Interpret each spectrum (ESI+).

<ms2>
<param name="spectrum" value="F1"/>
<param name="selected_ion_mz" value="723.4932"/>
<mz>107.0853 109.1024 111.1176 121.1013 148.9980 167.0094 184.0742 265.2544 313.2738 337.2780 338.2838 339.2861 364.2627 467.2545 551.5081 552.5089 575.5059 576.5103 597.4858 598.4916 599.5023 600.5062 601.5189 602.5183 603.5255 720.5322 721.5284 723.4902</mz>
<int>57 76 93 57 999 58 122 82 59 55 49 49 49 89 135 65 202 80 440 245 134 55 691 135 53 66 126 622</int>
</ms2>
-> Low-mass fragments fit 121.1013 C9H13+, 111.1176 C8H15+, 109.1024 C8H13+. Observed at 600 s.

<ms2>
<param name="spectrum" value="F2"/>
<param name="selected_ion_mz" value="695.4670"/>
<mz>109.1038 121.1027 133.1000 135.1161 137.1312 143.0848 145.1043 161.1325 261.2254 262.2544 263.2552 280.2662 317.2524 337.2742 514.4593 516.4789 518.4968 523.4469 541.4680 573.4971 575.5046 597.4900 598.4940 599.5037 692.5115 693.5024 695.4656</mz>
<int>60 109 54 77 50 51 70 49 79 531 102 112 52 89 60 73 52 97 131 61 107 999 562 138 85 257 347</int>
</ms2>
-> Best ion formula, uncertain: C39H68O8P+. Observed at 601 s.

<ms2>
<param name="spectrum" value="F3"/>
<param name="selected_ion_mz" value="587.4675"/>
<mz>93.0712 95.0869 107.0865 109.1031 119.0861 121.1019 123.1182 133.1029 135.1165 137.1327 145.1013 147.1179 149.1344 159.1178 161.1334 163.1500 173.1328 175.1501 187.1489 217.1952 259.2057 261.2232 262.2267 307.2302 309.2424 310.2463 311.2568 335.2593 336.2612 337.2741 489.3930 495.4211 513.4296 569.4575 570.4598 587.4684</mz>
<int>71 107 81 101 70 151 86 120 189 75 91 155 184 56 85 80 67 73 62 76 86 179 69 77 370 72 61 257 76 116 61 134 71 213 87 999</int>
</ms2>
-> Composition C37H63O5+; not identified further. Confidence 0.98. Observed at 604 s.
Peaks: 93.0712 C7H9+ | 95.0869 C7H11+ | 107.0865 C8H11+ | 119.0861 C9H11+ | 121.1019 C9H13+ | 123.1182 C9H15+ | 133.1029 C10H13+ | 137.1327 C10H17+ | 145.1013 C11H13+ | 147.1179 C11H15+ | 149.1344 C11H17+ | 159.1178 C12H15+ | 161.1334 C12H17+ | 163.1500 C12H19+ | 173.1328 C13H17+ | 175.1501 C13H19+ | 187.1489 C14H19+ | 261.2232 C18H29O+ | 307.2302 C19H31O3+ | 335.2593 C21H35O3+ | 495.4211 C34H55O2+ | 569.4575 C37H61O4+ | 587.4684 C37H63O5+ (precursor)

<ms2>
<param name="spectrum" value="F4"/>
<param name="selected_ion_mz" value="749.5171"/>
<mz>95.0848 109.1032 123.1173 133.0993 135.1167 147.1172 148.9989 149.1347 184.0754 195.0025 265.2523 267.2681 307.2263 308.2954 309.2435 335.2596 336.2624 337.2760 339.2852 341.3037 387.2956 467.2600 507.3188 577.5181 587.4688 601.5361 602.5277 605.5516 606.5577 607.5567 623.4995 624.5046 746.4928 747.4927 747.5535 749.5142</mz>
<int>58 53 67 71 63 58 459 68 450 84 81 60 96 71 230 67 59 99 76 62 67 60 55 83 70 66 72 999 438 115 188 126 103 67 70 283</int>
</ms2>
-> Low-mass fragments fit 147.1172 C11H15+, 123.1173 C9H15+. Observed at 606 s.

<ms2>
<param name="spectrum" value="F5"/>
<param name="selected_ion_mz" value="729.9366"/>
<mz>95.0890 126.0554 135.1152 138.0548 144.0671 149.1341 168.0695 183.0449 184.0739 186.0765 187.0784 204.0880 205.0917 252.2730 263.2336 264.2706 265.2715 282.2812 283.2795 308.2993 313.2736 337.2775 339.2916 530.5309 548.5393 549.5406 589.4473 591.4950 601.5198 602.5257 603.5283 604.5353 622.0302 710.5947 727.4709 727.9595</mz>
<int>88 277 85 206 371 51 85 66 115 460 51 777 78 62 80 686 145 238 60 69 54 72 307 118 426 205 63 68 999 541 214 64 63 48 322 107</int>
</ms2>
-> Low-mass fragments fit 149.1341 C11H17+, 144.0671 C6H10NO3+. Observed at 608 s.

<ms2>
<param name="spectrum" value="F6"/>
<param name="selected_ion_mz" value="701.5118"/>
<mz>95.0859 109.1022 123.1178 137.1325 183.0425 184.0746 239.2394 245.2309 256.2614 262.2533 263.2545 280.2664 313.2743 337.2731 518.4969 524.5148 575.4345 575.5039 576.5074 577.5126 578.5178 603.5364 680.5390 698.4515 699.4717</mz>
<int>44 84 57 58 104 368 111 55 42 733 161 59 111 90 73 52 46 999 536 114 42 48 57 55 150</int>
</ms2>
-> Low-mass fragments fit 123.1178 C9H15+, 109.1022 C8H13+. Observed at 611 s.

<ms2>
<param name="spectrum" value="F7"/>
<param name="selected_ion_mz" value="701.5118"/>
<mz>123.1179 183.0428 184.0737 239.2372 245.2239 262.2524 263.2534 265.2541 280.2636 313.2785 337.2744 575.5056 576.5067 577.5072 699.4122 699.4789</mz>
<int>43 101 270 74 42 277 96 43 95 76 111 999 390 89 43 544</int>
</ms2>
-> [M+H]+ of C39H73O8P; a weak lead is 1-palmitoyl-2-linoleoyl-glycero-3-phosphoethanol, CCCCCC=CCC=CCCCCCCCC(=O)OC(COC(=O)CCCCCCCCCCCCCCC)COP(=O)(O)OCC or something close to it. Confidence 0.53. Observed at 612 s.
Peaks: 123.1179 C9H15+ | 183.0428 C5H12O5P+ | 184.0737 C9H12O4+• | 265.2541 C18H33O+ | 337.2744 C21H37O3+ | 575.5056 C37H67O4+
Structure candidates for C39H73O8P [M+H]+, most likely first: 53% 1-palmitoyl-2-linoleoyl-glycero-3-phosphoethanol, CCCCCC=CCC=CCCCCCCCC(=O)OC(COC(=O)CCCCCCCCCCCCCCC)COP(=O)(O)OCC | 13% CCCCCC=CCC=CCCCCCCCC(=O)OCC(COP(=O)(O)OCC)OC(=O)CCCCCCCCCCCCCCC | 4% CCCCCCCC=CCCCCCCCC(=O)OCC(COP(=O)(O)OCC)OC(=O)CCCCCCCC=CCCCCCCC | 4% CCCCC=CCCCCCCCC(=O)OCC(COP(=O)(O)OCC)OC(=O)CCCCCCCCCC=CCCCCCCCC | 3% CCCC=CCCCCCCCC(=O)OCC(COP(=O)(O)OCC)OC(=O)CCCCCCCCCC=CCCCCCCCCC | 23% something else

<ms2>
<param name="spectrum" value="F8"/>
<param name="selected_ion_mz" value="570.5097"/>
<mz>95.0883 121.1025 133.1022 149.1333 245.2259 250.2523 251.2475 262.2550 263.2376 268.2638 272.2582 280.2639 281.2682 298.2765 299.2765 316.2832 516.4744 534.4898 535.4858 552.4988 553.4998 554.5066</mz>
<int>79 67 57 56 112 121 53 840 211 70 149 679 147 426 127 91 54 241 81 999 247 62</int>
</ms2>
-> Precursor loses 2 H2O to 534.4898. Low-mass fragments fit 149.1333 C11H17+, 133.1022 C10H13+, 121.1025 C9H13+. Observed at 618 s.

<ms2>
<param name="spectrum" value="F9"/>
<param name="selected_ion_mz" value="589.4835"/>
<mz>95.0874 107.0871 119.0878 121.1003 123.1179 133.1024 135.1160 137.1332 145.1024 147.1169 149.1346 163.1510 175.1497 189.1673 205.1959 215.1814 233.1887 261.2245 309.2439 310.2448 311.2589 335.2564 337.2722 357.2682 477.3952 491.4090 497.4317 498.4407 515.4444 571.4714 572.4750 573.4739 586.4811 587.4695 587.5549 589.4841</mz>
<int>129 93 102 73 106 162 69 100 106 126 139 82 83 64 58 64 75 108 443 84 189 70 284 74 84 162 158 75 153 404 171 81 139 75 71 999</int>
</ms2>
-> Composition C37H65O5+; not identified further. This scan alone may not settle the call. Observed at 622 s.

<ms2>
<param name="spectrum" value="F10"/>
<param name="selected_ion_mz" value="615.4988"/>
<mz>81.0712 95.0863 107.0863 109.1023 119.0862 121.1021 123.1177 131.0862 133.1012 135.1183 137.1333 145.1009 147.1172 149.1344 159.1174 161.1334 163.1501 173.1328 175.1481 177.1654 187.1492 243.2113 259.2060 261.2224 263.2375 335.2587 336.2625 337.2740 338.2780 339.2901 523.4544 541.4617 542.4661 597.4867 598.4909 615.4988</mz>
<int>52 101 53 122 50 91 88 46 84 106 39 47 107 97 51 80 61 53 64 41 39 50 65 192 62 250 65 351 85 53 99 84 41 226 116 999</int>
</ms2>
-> Low-mass fragments fit 163.1501 C12H19+, 161.1334 C12H17+, 159.1174 C12H15+, 149.1344 C11H17+, 147.1172 C11H15+, 137.1333 C10H17+, 135.1183 C10H15+, 131.0862 C10H11+, 123.1177 C9H15+, 121.1021 C9H13+, 119.0862 C9H11+, 109.1023 C8H13+, 107.0863 C8H11+, 95.0863 C7H11+, 81.0712 C6H9+. Formula candidates: C37H68NaO5+ (score 0.08, explains 79%). Observed at 628 s.

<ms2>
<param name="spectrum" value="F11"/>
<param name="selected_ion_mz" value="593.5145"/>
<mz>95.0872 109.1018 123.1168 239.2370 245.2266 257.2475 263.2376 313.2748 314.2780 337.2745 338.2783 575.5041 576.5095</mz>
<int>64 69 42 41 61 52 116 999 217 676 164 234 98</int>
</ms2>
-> Ion C37H69O5+, likely [M+H]+ of C37H68O5; structure open. This scan alone may not settle the call. Confidence 0.82. Observed at 634 s.
Peaks: 109.1018 C8H13+ | 123.1168 C9H15+ | 263.2376 C18H31O+ | 313.2748 C19H37O3+ | 337.2745 C21H37O3+

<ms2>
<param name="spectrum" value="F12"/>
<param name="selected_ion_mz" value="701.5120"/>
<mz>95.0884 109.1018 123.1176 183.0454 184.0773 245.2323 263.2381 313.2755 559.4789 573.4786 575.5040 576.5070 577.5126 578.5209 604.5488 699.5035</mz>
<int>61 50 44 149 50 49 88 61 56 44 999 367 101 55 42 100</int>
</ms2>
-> Composition C39H74O8P+; not identified further. Observed at 642 s.

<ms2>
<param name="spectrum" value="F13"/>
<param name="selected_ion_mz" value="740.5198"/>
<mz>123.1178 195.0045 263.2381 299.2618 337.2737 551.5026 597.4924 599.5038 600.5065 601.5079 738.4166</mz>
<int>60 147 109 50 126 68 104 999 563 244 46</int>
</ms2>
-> Composition C41H75NO8P+; not identified further. Observed at 653 s.

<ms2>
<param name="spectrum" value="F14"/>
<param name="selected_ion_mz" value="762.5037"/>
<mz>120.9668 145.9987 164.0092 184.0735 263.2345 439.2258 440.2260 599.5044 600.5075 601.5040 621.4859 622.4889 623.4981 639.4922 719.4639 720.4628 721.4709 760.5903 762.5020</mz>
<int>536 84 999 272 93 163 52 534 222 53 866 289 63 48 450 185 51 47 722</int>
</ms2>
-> Precursor loses C3H6 to 720.4628, C2H8NO4P to 621.4859. Observed at 665 s.

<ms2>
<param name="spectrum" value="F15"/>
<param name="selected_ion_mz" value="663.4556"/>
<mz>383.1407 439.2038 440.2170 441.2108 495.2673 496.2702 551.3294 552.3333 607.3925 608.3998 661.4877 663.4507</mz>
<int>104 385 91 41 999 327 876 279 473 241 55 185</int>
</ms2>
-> Best ion formula, uncertain: C42H64O4P+. The call may need more than this one scan. Observed at 708 s.

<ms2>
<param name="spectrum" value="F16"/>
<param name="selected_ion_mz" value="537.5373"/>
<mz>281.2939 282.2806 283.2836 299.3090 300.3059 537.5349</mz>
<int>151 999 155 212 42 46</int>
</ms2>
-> [M+H]+ of C34H68N2O2; a weak lead is N-[2-(hexadecanoylamino)ethyl]hexadecanamide, CCCCCCCCCCCCCCCC(=O)NCCNC(=O)CCCCCCCCCCCCCCC or something close to it. Confidence 0.68. Observed at 716 s.
Peaks: 282.2806 C18H36NO+ | 299.3090 C18H39N2O+ | 537.5349 C34H69N2O2+ (precursor)
Structure candidates for C34H68N2O2 [M+H]+, most likely first: 68% N-[2-(hexadecanoylamino)ethyl]hexadecanamide, CCCCCCCCCCCCCCCC(=O)NCCNC(=O)CCCCCCCCCCCCCCC | 32% something else

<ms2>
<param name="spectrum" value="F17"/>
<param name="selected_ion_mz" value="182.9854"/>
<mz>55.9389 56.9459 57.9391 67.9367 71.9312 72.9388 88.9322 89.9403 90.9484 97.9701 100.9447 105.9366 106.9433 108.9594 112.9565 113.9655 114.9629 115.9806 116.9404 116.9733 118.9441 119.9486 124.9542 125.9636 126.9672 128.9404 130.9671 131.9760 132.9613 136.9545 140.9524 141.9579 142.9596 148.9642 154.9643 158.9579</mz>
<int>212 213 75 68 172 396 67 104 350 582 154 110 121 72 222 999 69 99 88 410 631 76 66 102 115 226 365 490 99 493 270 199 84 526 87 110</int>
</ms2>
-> Reads as inorganic or metal-containing ion. Confidence 0.80. Observed at 801 s.

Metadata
Source given for the study: food metagenome
Mass spectrometer: maXis
Preparation in this study: Ethanol extraction; C18 reversed-phase UHPLC; Bruker maXis Impact QTOF, positive polarity, LC-MS and LC-MS/MS.
Extract: ethanol
Setting: New York food
Method: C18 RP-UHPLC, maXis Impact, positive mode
Material: food
Data set: UrbanizationGradient Foods
Accession: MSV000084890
